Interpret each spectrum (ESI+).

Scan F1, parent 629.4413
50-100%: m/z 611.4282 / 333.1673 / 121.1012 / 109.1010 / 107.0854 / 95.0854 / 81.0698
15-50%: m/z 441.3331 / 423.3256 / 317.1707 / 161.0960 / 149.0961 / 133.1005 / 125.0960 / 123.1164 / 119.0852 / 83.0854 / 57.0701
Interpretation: Small ions: 149.0961 C10H13O+, 133.1005 C10H13+, 123.1164 C9H15+, 119.0852 C9H11+, 109.1010 C8H13+, 107.0854 C8H11+, 95.0854 C7H11+, 83.0854 C6H11+, 81.0698 C6H9+, 57.0701 C4H9+. No confident formula. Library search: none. Retention 493 s.

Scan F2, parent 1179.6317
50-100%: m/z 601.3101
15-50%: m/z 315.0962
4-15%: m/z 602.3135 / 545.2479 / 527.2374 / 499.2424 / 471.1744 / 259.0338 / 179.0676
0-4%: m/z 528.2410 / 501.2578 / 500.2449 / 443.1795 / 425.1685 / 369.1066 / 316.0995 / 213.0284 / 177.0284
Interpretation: Ion formula C56H102NaO20P2+; adduct and structure open. Another ion of the same compound would help confirm this. Some main peaks are unassigned, so the spectrum may be mixed. Retention 493 s.

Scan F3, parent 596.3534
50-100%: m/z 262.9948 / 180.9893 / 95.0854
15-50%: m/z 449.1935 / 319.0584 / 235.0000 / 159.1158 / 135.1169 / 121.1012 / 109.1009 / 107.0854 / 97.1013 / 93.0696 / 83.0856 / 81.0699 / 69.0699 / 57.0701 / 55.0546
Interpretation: Small ions: 135.1169 C10H15+, 109.1009 C8H13+, 107.0854 C8H11+, 97.1013 C7H13+, 95.0854 C7H11+, 93.0696 C7H9+, 83.0856 C6H11+, 81.0699 C6H9+, 69.0699 C5H9+, 57.0701 C4H9+, 55.0546 C4H7+. No confident formula. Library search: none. Retention 494 s.

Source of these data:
Source given for the study: built environment
MS platform: Q Exactive
Preparation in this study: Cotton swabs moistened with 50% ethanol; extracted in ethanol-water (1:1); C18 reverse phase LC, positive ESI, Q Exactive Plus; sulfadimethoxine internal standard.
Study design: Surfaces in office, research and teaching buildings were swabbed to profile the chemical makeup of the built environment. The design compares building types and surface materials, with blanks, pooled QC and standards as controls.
Sample metadata: extract: 50% ethanol; method: C18 positive ESI Q Exactive Plus
Dataset: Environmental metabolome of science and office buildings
